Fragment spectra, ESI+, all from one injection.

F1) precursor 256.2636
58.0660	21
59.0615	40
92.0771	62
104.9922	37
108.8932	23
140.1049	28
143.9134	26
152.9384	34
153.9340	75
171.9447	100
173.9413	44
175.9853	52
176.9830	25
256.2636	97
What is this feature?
The ion is C16H34NO+. May be an in-source fragment. Some main peaks are unassigned, so the spectrum may be mixed. RT 11.2 min. Collision energy 30.

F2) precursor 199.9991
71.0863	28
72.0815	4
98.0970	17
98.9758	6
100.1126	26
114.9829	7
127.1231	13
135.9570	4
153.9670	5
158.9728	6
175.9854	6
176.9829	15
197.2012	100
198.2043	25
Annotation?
Formula: undetermined. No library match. The spectrum may be mixed. RT 11.2 min. Collision energy 30.

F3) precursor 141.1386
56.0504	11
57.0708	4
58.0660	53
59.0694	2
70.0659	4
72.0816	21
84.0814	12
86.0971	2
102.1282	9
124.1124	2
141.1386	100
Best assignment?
Ion C8H17N2+, likely [M+H]+ of C8H16N2; structure open. RT 11.2 min. Collision energy 30.
Peak assignments: 56.0504: C3H6N+ (loss of C5H11N); 57.0708: C4H9+ (loss of C4H8N2); 58.0660: C3H8N+ (loss of C5H9N); 70.0659: C4H8N+ (loss of C4H9N); 72.0816: C4H10N+ (loss of C4H7N); 84.0814: C5H10N+ (loss of C3H7N); 86.0971: C5H12N+ (loss of C3H5N); 102.1282: C6H16N+ (loss of C2HN); 141.1386: C8H17N2+ (precursor)

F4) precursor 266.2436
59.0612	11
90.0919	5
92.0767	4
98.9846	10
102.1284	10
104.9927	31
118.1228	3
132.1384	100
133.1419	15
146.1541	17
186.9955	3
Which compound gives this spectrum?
Small ions: 146.1541 C8H20NO+, 132.1384 C7H18NO+, 102.1284 C6H16N+, 90.0919 C4H12NO+. Formula: undetermined. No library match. RT 11.2 min. Collision energy 30.

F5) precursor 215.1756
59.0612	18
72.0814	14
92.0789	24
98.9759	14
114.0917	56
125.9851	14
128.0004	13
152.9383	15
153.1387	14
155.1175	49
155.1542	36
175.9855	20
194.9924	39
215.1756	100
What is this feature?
Tentative composition C11H23N2O2+. This spectrum alone may not be enough to confirm it. RT 11.3 min. Collision energy 30.
Candidates for C11H22N2O2 [M+H]+, with the chance of each: CC(=O)CC(C)NCCCCNC(C)=O, p=8%; N-(4-acetamidobutyl)pentanamide, CCCCC(=O)NCCCCNC(C)=O (in silico), p=4%; something else, p=88%
Peak assignments: 59.0612: C2H7N2+ (loss of C9H16O2); 72.0814: C4H10N+ (loss of C7H13NO2); 114.0917: C6H12NO+ (loss of C5H11NO); 153.1387: C9H17N2+ (loss of C2H6O2); 155.1175: C8H15N2O+ (loss of C3H8O); 155.1542: C9H19N2+ (loss of C2H4O2); 215.1756: C11H23N2O2+ (precursor)

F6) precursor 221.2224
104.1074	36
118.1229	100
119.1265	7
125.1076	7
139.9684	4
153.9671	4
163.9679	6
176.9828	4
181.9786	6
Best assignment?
Small ions: 118.1229 C6H16NO+, 104.1074 C5H14NO+. Often a marker: 104.1074 (choline); isomers are possible. Formula: undetermined. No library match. RT 11.3 min. Collision energy 30.

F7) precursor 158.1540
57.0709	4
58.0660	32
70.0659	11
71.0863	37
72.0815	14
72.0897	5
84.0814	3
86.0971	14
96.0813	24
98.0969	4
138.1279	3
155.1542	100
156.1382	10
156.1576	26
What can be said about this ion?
Ion C9H20NO+, likely [M+H]+ of C9H19NO; structure open. RT 11.3 min. Collision energy 30.
Peak assignments: 58.0660: C3H8N+ (loss of C6H12O); 70.0659: C4H8N+ (loss of C5H12O); 71.0863: C5H11+ (loss of C4H9NO); 72.0815: C4H10N+ (loss of C5H10O); 86.0971: C5H12N+ (loss of C4H8O); 96.0813: C6H10N+ (loss of C3H10O); 98.0969: C6H12N+ (loss of C3H8O)

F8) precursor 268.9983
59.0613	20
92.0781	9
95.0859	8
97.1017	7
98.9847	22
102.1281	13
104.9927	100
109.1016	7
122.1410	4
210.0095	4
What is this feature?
Reads as salt cluster ion (C6H9O6Na4+). RT 11.2 min. Collision energy 30.

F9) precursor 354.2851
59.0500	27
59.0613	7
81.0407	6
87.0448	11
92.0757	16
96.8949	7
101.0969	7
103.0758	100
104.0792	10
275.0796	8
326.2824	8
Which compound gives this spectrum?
The ion is C17H40NO6+. This scan alone may not settle the call. RT 11.3 min. Collision energy 30.
Candidates for C17H36O6 [M+NH4]+, with the chance of each: COCCOCCOCCOCCOCCOCCCC(C)C, p=8%; CCCCCCOCCOCCOCCOCCOCCOC, p=4%; something else, p=88%
Peak assignments: 59.0500: C3H7O+; 87.0448: C4H7O2+; 101.0969: C6H13O+; 103.0758: C5H11O2+

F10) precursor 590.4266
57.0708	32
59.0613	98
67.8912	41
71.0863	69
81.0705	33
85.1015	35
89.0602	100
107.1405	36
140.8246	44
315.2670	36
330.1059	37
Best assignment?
Tentative composition C31H60NO9+. This spectrum alone may not be enough to confirm it. RT 11.2 min. Collision energy 30.

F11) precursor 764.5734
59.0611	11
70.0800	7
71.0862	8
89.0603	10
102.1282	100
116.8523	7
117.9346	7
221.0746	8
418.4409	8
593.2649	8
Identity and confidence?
Small ions: 102.1282 C6H16N+, 89.0603 C4H9O2+, 71.0862 C5H11+. Formula: undetermined. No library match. RT 11.3 min. Collision energy 30.

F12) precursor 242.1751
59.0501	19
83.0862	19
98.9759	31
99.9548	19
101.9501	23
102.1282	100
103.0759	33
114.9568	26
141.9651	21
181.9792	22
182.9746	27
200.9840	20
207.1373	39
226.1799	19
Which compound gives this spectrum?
The ion is C13H24NO3+. RT 11.4 min. Collision energy 30.

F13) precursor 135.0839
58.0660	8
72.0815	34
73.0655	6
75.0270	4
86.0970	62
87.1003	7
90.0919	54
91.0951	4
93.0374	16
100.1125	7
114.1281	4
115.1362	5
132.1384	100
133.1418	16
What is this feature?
Neutral losses: C3H6 to 93.0374. Small ions: 73.0655 C4H9O+, 72.0815 C4H10N+. Formula: undetermined. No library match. RT 11.2 min. Collision energy 30.

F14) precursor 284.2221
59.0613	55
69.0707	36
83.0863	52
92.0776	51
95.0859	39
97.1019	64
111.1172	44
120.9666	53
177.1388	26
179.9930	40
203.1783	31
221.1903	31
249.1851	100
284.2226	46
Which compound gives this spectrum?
Tentative composition C16H30NO3+. RT 11.4 min. Collision energy 30.
Candidates for C16H26O3 [M+NH4]+, with the chance of each: COC(=O)C1=CCC(C(C)(O)CCC=C(C)C)CC1, p=11%; something else, p=89%
Peak assignments: 69.0707: C5H9+; 83.0863: C6H11+; 95.0859: C7H11+ (loss of C9H19NO3); 97.1019: C7H13+ (loss of C9H17NO3); 111.1172: C8H15+ (loss of C8H15NO3); 221.1903: C15H25O+ (loss of CH5NO2); 249.1851: C16H25O2+ (loss of H2O + NH3); 284.2226: C16H30NO3+ (precursor)

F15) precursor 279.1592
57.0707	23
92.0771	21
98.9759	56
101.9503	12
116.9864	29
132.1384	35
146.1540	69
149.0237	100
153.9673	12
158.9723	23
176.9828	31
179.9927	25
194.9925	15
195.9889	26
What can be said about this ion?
Tentatively Dibutyl phthalate, CCCCOC(=O)c1ccccc1C(=O)OCCCC or a related isomer (C16H22O4, [M+H]+). Some main peaks are unassigned, so the spectrum may be mixed. RT 11.2 min. Collision energy 30.

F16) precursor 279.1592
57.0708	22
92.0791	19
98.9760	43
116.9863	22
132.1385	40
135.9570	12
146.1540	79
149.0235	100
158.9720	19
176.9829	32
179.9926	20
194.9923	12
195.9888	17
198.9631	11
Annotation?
Tentatively Dibutyl phthalate, CCCCOC(=O)c1ccccc1C(=O)OCCCC or a related isomer (C16H22O4, [M+H]+). Some main peaks are unassigned, so the spectrum may be mixed. RT 11.4 min. Collision energy 30.

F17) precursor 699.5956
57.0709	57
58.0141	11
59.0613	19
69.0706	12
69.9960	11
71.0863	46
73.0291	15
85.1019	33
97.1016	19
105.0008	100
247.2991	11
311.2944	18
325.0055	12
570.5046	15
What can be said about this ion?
Small ions: 97.1016 C7H13+, 85.1019 C6H13+, 73.0291 C3H5O2+, 71.0863 C5H11+, 69.0706 C5H9+. Formula: undetermined. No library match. RT 11.3 min. Collision energy 30.

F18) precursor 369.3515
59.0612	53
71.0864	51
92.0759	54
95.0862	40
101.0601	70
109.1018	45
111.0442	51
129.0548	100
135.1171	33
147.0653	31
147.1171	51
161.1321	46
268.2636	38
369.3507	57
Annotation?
The ion is C27H45+. This scan alone may not settle the call. RT 11.2 min. Collision energy 30.

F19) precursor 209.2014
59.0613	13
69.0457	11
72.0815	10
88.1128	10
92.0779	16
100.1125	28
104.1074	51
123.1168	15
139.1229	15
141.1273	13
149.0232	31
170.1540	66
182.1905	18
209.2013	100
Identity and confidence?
Tentative composition C13H25N2+. This spectrum alone may not be enough to confirm it. RT 11.3 min. Collision energy 30.

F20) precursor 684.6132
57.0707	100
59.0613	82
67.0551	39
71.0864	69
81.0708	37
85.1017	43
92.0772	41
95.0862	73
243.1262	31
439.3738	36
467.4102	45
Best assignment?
Ion C41H82NO6+, likely [M+NH4]+ of C41H78O6; structure open. Class: Glycerolipids. RT 11.4 min. Collision energy 30.
Peak assignments: 57.0707: C4H9+; 67.0551: C5H7+; 71.0864: C5H11+; 81.0708: C6H9+; 85.1017: C6H13+; 95.0862: C7H11+; 467.4102: C29H55O4+

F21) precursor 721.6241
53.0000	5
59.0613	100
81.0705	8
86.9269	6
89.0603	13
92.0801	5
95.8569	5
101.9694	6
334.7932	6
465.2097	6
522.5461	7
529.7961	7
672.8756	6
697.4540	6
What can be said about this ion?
Small ions: 89.0603 C4H9O2+, 81.0705 C6H9+. Formula: undetermined. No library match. RT 11.3 min. Collision energy 30.

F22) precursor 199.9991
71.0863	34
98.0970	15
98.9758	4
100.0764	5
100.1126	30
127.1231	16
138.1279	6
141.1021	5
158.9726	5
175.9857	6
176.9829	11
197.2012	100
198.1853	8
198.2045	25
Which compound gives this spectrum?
Formula: undetermined. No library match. The spectrum may be mixed. RT 11.4 min. Collision energy 30.

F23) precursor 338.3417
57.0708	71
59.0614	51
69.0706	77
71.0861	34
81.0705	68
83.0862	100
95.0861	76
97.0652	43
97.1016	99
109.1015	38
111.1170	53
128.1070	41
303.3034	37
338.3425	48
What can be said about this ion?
Ion C22H44NO+, likely [M+H]+ of C22H43NO; structure open. RT 11.3 min. Collision energy 30.
Peak assignments: 57.0708: C4H9+; 69.0706: C5H9+; 71.0861: C5H11+; 81.0705: C6H9+; 83.0862: C6H11+; 95.0861: C7H11+; 97.0652: C6H9O+; 97.1016: C7H13+; 109.1015: C8H13+; 111.1170: C8H15+; 128.1070: C7H14NO+; 338.3425: C22H44NO+ (precursor)

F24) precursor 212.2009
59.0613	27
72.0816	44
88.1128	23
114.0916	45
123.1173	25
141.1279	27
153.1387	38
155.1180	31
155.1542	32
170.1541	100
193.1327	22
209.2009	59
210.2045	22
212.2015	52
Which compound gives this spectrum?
Ion C13H26NO+, likely [M+H]+ of C13H25NO; structure open. RT 11.3 min. Collision energy 30.

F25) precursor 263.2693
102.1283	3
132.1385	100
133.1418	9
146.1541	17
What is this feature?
Ion C14H35N2O2+, likely [2M+H]+ of C7H17NO; structure open. Another ion of the same compound would help confirm this. RT 11.4 min. Collision energy 30.
Peak assignments: 132.1385: C7H18NO+ (loss of C7H17NO); 146.1541: C8H20NO+ (loss of C6H15NO)

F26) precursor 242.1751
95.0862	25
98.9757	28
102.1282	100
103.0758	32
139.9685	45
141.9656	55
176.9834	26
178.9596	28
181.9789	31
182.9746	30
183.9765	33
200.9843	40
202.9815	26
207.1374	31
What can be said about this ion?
Tentative composition C13H24NO3+. Some main peaks are unassigned, so the spectrum may be mixed. RT 11.2 min. Collision energy 30.

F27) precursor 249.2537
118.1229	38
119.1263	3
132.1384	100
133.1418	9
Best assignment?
Small ions: 132.1384 C7H18NO+, 118.1229 C6H16NO+. Formula: undetermined. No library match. RT 11.3 min. Collision energy 30.

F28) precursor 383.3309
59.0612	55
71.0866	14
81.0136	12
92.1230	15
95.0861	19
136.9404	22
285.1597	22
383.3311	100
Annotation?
Tentative composition C27H43O+. This scan alone may not settle the call. RT 11.2 min. Collision energy 30.

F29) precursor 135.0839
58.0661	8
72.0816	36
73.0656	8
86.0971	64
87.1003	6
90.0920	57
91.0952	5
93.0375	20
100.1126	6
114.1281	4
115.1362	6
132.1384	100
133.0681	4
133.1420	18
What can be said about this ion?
Neutral losses: C3H6 to 93.0375. Formula: undetermined. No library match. RT 11.4 min. Collision energy 30.

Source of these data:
Organism or sample type: Homo sapiens
Instrument: Thermo Q Exactive Orbitrap
This injection: strain: K562; genotype: IFITM3 overexpression; material: cultured cells; chromatography: Reversed phase; ACQUITY UPLC HSS T3 (150 x 2.1mm,1.8um); group: K562 Oe-IFITM3
Project: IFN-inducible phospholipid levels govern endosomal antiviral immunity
